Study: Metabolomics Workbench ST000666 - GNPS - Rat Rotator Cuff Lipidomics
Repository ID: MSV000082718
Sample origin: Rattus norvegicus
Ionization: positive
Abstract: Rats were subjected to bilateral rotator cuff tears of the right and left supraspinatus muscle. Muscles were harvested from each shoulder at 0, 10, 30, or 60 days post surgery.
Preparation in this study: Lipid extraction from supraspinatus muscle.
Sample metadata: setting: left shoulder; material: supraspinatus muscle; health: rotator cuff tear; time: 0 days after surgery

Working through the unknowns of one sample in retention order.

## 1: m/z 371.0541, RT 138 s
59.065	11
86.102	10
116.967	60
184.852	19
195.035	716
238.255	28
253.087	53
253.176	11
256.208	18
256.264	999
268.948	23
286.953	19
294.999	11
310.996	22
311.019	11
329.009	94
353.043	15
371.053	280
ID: Likely metal adduct ion. This scan alone may not settle the call. Confidence 0.73.

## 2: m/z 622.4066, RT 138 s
142.026	12
184.073	407
195.034	6
256.266	12
341.305	62	C21H41O3+
371.054	13
428.378	8
463.344	57	C28H47O5+
481.353	22	C28H49O6+
482.318	8
506.361	22	C26H53NO6P+
524.372	340	C26H55NO7P+ (loss of C5H6O2)
564.365	28	C28H55NO8P+ (loss of C3H6O)
604.362	54
605.370	6
622.407	999	precursor
ID: Probably PC 23:1;O, C31H60NO9P, as [M+H]+. Confidence 0.76.

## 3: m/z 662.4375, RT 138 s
184.073	305
341.305	24	C21H41O3+
463.344	17	C28H47O5+
481.352	7
503.374	13	C31H51O5+
521.385	33	C31H53O6+
524.375	41	C33H50NO4+
564.368	6
604.362	22	C30H55NO9P+ (loss of C4H10)
622.339	10
622.407	271	C31H61NO9P+ (loss of C3H4)
644.391	32
660.348	9
662.437	999	precursor
ID: A weak lead: PS 28:0, C34H66NO10P, [M+H-H2O]+. This scan alone may not settle the call. Confidence 0.69.

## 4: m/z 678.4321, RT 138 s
184.073	254
341.306	5
521.388	12
524.374	22
620.358	5
620.394	11	C31H59NO9P+ (loss of C3H6O)
622.409	33	C31H61NO9P+ (loss of C3H4O)
644.384	8
660.375	6
660.424	13	C34H63NO9P+ (loss of H2O)
662.369	9
662.440	258
676.295	6
678.435	999	precursor
ID: Tentative composition C34H65NO10P+. Confidence 0.68.

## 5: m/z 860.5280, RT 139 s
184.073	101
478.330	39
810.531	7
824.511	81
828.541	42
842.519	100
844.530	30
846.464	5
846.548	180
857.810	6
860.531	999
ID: Mass differences fit H2O to 842.519, 2 H2O to 824.511.

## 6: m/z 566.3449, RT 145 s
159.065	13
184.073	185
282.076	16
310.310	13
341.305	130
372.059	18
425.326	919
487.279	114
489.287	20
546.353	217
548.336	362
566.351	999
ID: Mass differences fit H2O to 548.336, C2H8NO4P to 425.326. Ranked ion formulas (unconfirmed): C27H53NO9P+ (score 0.83, explains 84%). Top candidate: [M+H]+ of C27H52NO9P. Under C27H53NO9P+: assigned ions: 548.336 C27H51NO8P+, 425.326 C25H45O5+, 341.305 C21H41O3+.

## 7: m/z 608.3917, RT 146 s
184.074	320
425.326	28	C25H45O5+
467.338	53	C27H47O6+
506.361	30	C26H53NO6P+
524.373	305	C26H55NO7P+ (loss of C4H4O2)
548.333	12
566.351	35
582.361	9
582.427	20
606.471	12
608.393	999	precursor
ID: A weak lead: PC 22:1;O, C30H58NO9P, [M+H]+. Confidence 0.73.

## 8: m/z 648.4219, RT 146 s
184.073	444
185.076	7
296.127	7
310.310	7
341.304	23	C21H41O3+
390.280	15
392.299	6
425.325	12
463.348	5
464.320	7
467.335	29	C27H47O6+
489.357	12
506.368	8
507.371	92	C30H51O6+
524.376	51
566.346	14
568.376	6
590.348	7
590.377	21
608.395	547	C30H59NO9P+ (loss of C3H4)
626.308	10
626.322	14
626.404	517
626.498	9
630.384	29
648.420	999	precursor
ID: A weak lead: PS O-27:2, C33H62NO9P, [M+H]+. Confidence 0.56.
